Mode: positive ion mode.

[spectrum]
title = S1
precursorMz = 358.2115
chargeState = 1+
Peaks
69.070|9 "C5H9+"
84.044|3
102.091|10 "C5H12NO+"
130.050|5 "C5H8NO3+"
144.080|91 "C10H10N+"
145.084|6
156.080|3
161.107|10 "C10H13N2+"
170.096|2
212.143|100 "C15H18N+"
213.146|10
227.117|12 "C14H15N2O+"
229.169|5 "C15H21N2+"
273.123|8 "C15H17N2O3+"
290.149|20 "C15H20N3O3+"
291.152|2
341.185|4
358.212|29 "precursor"
ID: [M+H]+ of C20H27N3O3; best candidate, uncertain: Solitumidine A, C=CC(C)(C)c1[nH]c2ccccc2c1CCNC(=O)CCC(N)C(=O)O. Confidence 0.54. Retention 3.9 min.
Candidates for C20H27N3O3 [M+H]+, with the chance of each: Solitumidine A, C=CC(C)(C)c1[nH]c2ccccc2c1CCNC(=O)CCC(N)C(=O)O: 0.54; not listed: 0.46

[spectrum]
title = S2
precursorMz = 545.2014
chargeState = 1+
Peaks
67.054|24 "C5H7+"
95.049|100 "C6H7O+"
151.072|9
181.049|5 "C9H9O4+"
195.098|5
205.085|7 "C12H13O3+"
219.101|6 "C13H15O3+"
231.101|5 "C14H15O3+"
245.080|8 "C14H13O4+"
249.111|8 "C14H17O4+"
263.091|13 "C14H15O5+"
289.106|5 "C16H17O5+"
317.101|5 "C17H17O6+"
397.126|5 "C22H21O7+"
491.169|12 "C29H23N4O4+"
509.179|12 "C29H25N4O5+"
527.190|11 "C29H27N4O6+"
545.198|29 "precursor"
ID: C29H29N4O7+; most likely C29H28N4O7 as [M+H]+. No structure assigned. This scan alone may not settle the call. Confidence 0.83. Retention 4.0 min.

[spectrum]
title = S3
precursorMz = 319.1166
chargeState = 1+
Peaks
67.054|26 "C5H7+"
83.049|15 "C5H7O+"
95.049|100 "C6H7O+"
114.055|12
139.075|21 "C8H11O2+"
148.075|8
174.055|12
179.070|20 "C10H11O3+"
205.049|11 "C11H9O4+"
207.065|11 "C11H11O4+"
233.044|15 "C12H9O5+"
242.117|10
251.054|12 "C12H11O6+"
260.127|9
269.065|26
283.096|25 "C17H15O4+"
301.106|11 "C17H17O5+"
319.116|26 "precursor"
ID: C17H19O6+; most likely C17H18O6 as [M+H]+. No structure assigned. Confidence 0.82. Retention 4.1 min.

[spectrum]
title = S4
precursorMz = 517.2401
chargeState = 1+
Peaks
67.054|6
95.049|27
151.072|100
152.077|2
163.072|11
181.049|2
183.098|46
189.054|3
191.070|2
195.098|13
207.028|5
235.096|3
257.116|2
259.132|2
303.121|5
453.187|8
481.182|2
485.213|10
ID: Losses from the precursor: CH4O to 485.213. Fragments with one fitting formula: 95.049 C6H7O+, 67.054 C5H7+. Formula: undetermined. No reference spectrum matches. Retention 4.0 min.

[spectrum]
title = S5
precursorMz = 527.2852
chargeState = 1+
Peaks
55.054|3
72.081|67 "C4H10N+"
120.080|100 "C8H10N+"
121.084|4
136.075|54 "C8H10NO+"
171.149|4
182.081|9 "C9H12NO3+"
199.143|3
219.149|41 "C13H19N2O+"
235.143|29 "C13H19N2O2+"
247.143|31 "C14H19N2O2+"
263.138|17 "C14H19N2O3+"
265.154|36 "C14H21N2O3+"
281.149|18 "C14H21N2O4+"
283.143|8 "C17H19N2O2+"
311.138|4
346.211|5 "C19H28N3O3+"
410.206|3
ID: [M+H]+ of C28H38N4O6; a weak lead is Val-Phe-Val-Tyr, CC(C)C(N)C(=O)NC(Cc1ccccc1)C(=O)NC(C(=O)NC(Cc1ccc(O)cc1)C(=O)O)C(C)C or something close to it. Confidence 0.53. Retention 4.1 min.
Candidates for C28H38N4O6 [M+H]+, with the chance of each: Bilaid B, CC(C)C(NC(=O)C(N)Cc1ccccc1)C(=O)NC(C(=O)NC(Cc1ccc(O)cc1)C(=O)O)C(C)C: 0.30; Val-Phe-Val-Tyr, CC(C)C(N)C(=O)NC(Cc1ccccc1)C(=O)NC(C(=O)NC(Cc1ccc(O)cc1)C(=O)O)C(C)C: 0.10; not listed: 0.60

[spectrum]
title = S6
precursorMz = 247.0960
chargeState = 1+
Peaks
83.012|18 "C4H3O2+"
95.049|22 "C6H7O+"
123.044|19 "C7H7O2+"
149.059|8 "C9H9O2+"
151.039|34 "C8H7O3+"
151.075|22 "C9H11O2+"
163.075|11 "C10H11O2+"
169.049|9 "C8H9O4+"
173.096|8 "C12H13O+"
177.090|10 "C11H13O2+"
179.033|26 "C9H7O4+"
191.070|13 "C11H11O3+"
197.044|100
201.090|18 "C13H13O2+"
205.085|21 "C12H13O3+"
219.101|15 "C13H15O3+"
229.085|14 "C14H13O3+"
247.096|77 "precursor"
ID: The ion is C14H15O4+. Confidence 0.99. Retention 4.1 min.

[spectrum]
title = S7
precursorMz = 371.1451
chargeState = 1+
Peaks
67.054|14 "C5H7+"
81.070|9 "C6H9+"
95.049|50 "C6H7O+"
95.085|8 "C7H11+"
99.044|9 "C5H7O2+"
101.060|7 "C5H9O2+"
111.044|7 "C6H7O2+"
123.080|14 "C8H11O+"
129.054|12 "C6H9O3+"
147.065|15 "C6H11O4+"
243.102|8 "C15H15O3+"
309.145|100 "C18H22NaO3+"
310.149|11
327.156|88 "C18H24NaO4+"
328.159|10
329.099|17 "C16H18NaO6+"
331.114|38 "C16H20NaO6+"
371.149|30 "precursor"
ID: C19H24NaO6+; most likely C19H24O6 as [M+Na]+. No structure assigned. Confidence 0.77. Retention 4.0 min.

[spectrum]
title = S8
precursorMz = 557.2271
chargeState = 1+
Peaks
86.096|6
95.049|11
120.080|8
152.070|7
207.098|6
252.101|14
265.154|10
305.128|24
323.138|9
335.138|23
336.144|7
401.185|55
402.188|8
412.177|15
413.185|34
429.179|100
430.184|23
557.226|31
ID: Fragments with one fitting formula: 152.070 C8H10NO2+, 120.080 C8H10N+, 95.049 C6H7O+, 86.096 C5H12N+. Formula: undetermined. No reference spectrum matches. Retention 4.0 min.

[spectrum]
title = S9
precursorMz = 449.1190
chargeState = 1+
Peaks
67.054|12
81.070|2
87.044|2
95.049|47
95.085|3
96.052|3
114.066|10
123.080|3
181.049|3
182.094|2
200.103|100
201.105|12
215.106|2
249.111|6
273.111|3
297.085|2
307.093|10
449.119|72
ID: The ion is C23H22NaO8+. This ion alone may not settle the call. Retention 4.1 min.

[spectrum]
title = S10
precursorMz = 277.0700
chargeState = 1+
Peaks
87.044|7 "C4H7O2+"
95.049|4
136.061|3
190.122|2
203.070|2
207.065|2
219.065|10 "C12H11O4+"
230.117|3
231.065|100 "C13H11O4+"
231.101|3
232.068|8
233.080|3
236.104|3
259.059|8 "C14H11O5+"
259.095|6
277.070|24 "precursor"
ID: C14H13O6+; most likely C14H12O6 as [M+H]+. No structure assigned. This scan alone may not settle the call. Confidence 0.88. Retention 3.9 min.

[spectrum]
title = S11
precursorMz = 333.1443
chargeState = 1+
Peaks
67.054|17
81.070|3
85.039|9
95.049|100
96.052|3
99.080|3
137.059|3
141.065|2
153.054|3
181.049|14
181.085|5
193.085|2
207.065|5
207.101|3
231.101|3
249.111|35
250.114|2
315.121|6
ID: Fragments with one fitting formula: 95.049 C6H7O+, 85.039 C3H5N2O+, 67.054 C5H7+. Candidate ion formulas, none certain: C17H21N2O5+ (89% of fragment height). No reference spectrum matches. Retention 4.1 min.

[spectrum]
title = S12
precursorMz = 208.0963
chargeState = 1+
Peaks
55.054|29 "C4H7+"
80.049|15 "C5H6N+"
83.049|16 "C5H7O+"
84.959|27
101.059|56 "C5H9O2+"
108.044|90 "C6H6NO+"
120.080|42 "C8H10N+"
122.060|31 "C7H8NO+"
147.080|46 "C10H11O+"
150.091|20 "C9H12NO+"
161.096|100
162.099|17
163.075|42 "C10H11O2+"
180.101|56 "C10H14NO2+"
181.049|19
189.090|72
190.095|20
208.095|38 "precursor"
ID: The ion is C11H14NO3+. Confidence 0.97. Retention 3.9 min.
Candidates, with the chance of each: CC(C)C1C(=O)OCc2ccc(C=O)n21 as [M+H]+: 0.39; 5-[2-formyl-5-(hydroxymethyl)pyrrol-1-yl]pentanoic acid, O=Cc1ccc(CO)n1CCCCC(=O)O as [M+H-H2O]+ (in silico): 0.03; not listed: 0.58

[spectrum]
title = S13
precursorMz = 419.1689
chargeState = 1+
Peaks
67.054|25 "C5H7+"
95.049|100 "C6H7O+"
107.049|7 "C7H7O+"
167.070|23 "C9H11O3+"
181.049|7 "C9H9O4+"
191.070|6 "C11H11O3+"
209.080|7 "C11H13O4+"
217.085|7 "C13H13O3+"
249.111|10 "C14H17O4+"
251.128|10 "C14H19O4+"
301.117|10
315.086|23 "C17H15O6+"
330.109|47 "C18H18O6+•"
331.113|7
373.164|7 "C21H25O6+"
383.148|7 "C22H23O6+"
401.158|7 "C22H25O7+"
419.163|15
ID: [M+H]+ of C22H26O8; best candidate, uncertain: syringaresinol, COc1cc(C2OCC3C(c4cc(OC)c(O)c(OC)c4)OCC23)cc(OC)c1O. Confidence 0.61. Retention 4.1 min.
Candidates for C22H26O8 [M+H]+, with the chance of each: syringaresinol, COc1cc(C2OCC3C(c4cc(OC)c(O)c(OC)c4)OCC23)cc(OC)c1O: 0.61; not listed: 0.39

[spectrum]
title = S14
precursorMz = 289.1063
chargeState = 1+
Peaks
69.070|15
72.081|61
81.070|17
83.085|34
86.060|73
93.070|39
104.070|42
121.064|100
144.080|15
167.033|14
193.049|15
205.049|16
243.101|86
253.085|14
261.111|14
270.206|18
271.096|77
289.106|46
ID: Losses from the precursor: H2O to 271.096, CO to 261.111, 2 H2O to 253.085, CH2O2 to 243.101. Fragments with one fitting formula: 144.080 C10H10N+, 121.064 C8H9O+, 104.070 C4H10NO2+, 93.070 C7H9+, 86.060 C4H8NO+, 83.085 C6H11+, 81.070 C6H9+, 72.081 C4H10N+, 69.070 C5H9+. Formula: undetermined. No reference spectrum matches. Retention 3.9 min.

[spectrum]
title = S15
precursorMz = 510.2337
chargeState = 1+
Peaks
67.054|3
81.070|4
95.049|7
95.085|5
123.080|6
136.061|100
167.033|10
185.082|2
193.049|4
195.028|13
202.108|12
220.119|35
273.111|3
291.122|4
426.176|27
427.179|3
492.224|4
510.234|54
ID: Fragments with one fitting formula: 136.061 C5H6N5+, 123.080 C8H11O+, 95.049 C6H7O+. Often a marker: 136.061 (protonated adenine); isomers are possible. Candidate ion formulas, none certain: C26H32N5O6+ (94% of fragment height). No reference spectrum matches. Retention 4.0 min.

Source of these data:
Organism listed for the study: Alternaria
Instrument: Q Exactive
Material: fungal culture extract
Extract: ethyl acetate
Time: 3 weeks
Method: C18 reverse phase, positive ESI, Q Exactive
Study: Chemical and Genetic Fungal Diversity
Tags: LCMS, ALTERNARIA
